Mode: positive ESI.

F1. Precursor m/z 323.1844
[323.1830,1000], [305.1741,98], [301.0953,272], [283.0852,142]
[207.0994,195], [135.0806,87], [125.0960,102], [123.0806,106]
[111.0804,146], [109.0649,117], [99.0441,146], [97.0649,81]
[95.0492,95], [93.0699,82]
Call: Ion formula C18H27O5+; adduct and structure open. A better scan would help confirm this. Confidence 0.98. Observed at 2.4 min.
Assigned peaks: 93.0699 = C7H9+; 95.0492 = C6H7O+; 97.0649 = C6H9O+; 99.0441 = C5H7O2+; 109.0649 = C7H9O+; 111.0804 = C7H11O+; 123.0806 = C8H11O+; 125.0960 = C8H13O+; 135.0806 = C9H11O+; 305.1741 = C18H25O4+; 323.1830 = C18H27O5+ precursor

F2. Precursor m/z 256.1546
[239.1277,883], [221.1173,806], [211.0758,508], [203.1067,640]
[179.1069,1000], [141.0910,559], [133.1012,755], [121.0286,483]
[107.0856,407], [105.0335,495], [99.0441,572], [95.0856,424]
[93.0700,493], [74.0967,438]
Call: Best ion formula, uncertain: C13H22NO4+. Confidence 0.82. Observed at 2.4 min.
Assigned peaks: 93.0700 = C7H9+; 95.0856 = C7H11+; 99.0441 = C5H7O2+; 105.0335 = C7H5O+; 107.0856 = C8H11+; 121.0286 = C7H5O2+; 133.1012 = C10H13+; 141.0910 = C8H13O2+; 179.1069 = C11H15O2+; 203.1067 = C13H15O2+; 221.1173 = C13H17O3+; 239.1277 = C13H19O4+

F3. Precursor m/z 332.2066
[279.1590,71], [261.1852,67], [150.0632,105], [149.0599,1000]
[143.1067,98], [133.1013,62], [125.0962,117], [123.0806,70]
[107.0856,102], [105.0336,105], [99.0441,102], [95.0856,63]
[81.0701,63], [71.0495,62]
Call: Best ion formula, uncertain: C16H30NO6+. This ion alone may not settle the call. Confidence 0.71. Observed at 2.4 min.
Assigned peaks: 71.0495 = C4H7O+; 81.0701 = C6H9+; 95.0856 = C7H11+; 99.0441 = C5H7O2+; 105.0336 = C7H5O+; 107.0856 = C8H11+; 123.0806 = C8H11O+; 125.0962 = C8H13O+; 133.1013 = C10H13+; 143.1067 = C8H15O2+; 149.0599 = C9H9O2+; 279.1590 = C16H23O4+

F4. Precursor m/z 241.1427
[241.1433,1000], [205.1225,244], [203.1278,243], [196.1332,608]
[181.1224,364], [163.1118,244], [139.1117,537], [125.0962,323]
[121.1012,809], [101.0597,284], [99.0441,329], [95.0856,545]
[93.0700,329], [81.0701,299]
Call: Best ion formula, uncertain: C13H21O4+. Confidence 0.87. Observed at 2.5 min.
Assigned peaks: 81.0701 = C6H9+; 93.0700 = C7H9+; 95.0856 = C7H11+; 99.0441 = C5H7O2+; 101.0597 = C5H9O2+; 121.1012 = C9H13+; 125.0962 = C8H13O+; 139.1117 = C9H15O+; 163.1118 = C11H15O+; 181.1224 = C11H17O2+; 203.1278 = C10H19O4+; 205.1225 = C13H17O2+; 241.1433 = C13H21O4+ precursor
Candidates for C13H20O4 [M+H]+, with the chance of each: bis(prop-2-enyl) heptanedioate, C=CCOC(=O)CCCCCC(=O)OCC=C: 4%; C#CCOC(=O)CCCCCCCCC(=O)O (in silico): 3%; 9-acetyloxynona-2,7-dienyl acetate, CC(=O)OCC=CCCCC=CCOC(C)=O: 3%; something else: 90%

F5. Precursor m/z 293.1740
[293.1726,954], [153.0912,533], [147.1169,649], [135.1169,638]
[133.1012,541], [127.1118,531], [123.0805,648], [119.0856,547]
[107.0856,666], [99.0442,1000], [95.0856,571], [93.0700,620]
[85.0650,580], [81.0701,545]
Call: Ion formula C17H25O4+; adduct and structure open. A better scan would help confirm this. Confidence 0.95. Observed at 2.4 min.
Assigned peaks: 81.0701 = C6H9+; 85.0650 = C5H9O+; 93.0700 = C7H9+; 95.0856 = C7H11+; 99.0442 = C5H7O2+; 107.0856 = C8H11+; 119.0856 = C9H11+; 123.0805 = C8H11O+; 127.1118 = C8H15O+; 133.1012 = C10H13+; 135.1169 = C10H15+; 147.1169 = C11H15+; 153.0912 = C9H13O2+; 293.1726 = C17H25O4+ precursor

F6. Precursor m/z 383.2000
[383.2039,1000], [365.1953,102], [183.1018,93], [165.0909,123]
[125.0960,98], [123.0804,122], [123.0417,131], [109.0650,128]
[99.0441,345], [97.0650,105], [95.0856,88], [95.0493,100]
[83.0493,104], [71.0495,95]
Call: Small ions: 95.0856 C7H11+. Formula: undetermined. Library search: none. Observed at 2.4 min.

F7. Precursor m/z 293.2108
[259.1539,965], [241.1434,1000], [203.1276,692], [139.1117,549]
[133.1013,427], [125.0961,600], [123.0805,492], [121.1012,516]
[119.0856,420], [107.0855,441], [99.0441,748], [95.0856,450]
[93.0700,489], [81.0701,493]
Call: Ion formula C18H29O3+; adduct and structure open. Confidence 1.00. Observed at 2.4 min.
Assigned peaks: 81.0701 = C6H9+; 93.0700 = C7H9+; 95.0856 = C7H11+; 99.0441 = C5H7O2+; 107.0855 = C8H11+; 119.0856 = C9H11+; 121.1012 = C9H13+; 123.0805 = C8H11O+; 125.0961 = C8H13O+; 133.1013 = C10H13+; 139.1117 = C9H15O+

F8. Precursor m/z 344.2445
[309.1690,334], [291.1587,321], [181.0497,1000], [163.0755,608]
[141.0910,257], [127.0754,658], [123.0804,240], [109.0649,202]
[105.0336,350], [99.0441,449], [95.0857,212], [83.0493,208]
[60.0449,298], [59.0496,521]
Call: Small ions: 95.0857 C7H11+, 60.0449 C2H6NO+, 59.0496 C3H7O+. Formula: undetermined. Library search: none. Observed at 2.4 min.

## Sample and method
Source: Homo sapiens
MS platform: Q Exactive
Run details: material: arm skin swab; extract: ethanol-water (9:1); time: day 5; method: C18 reverse phase, positive ESI, Q Exactive
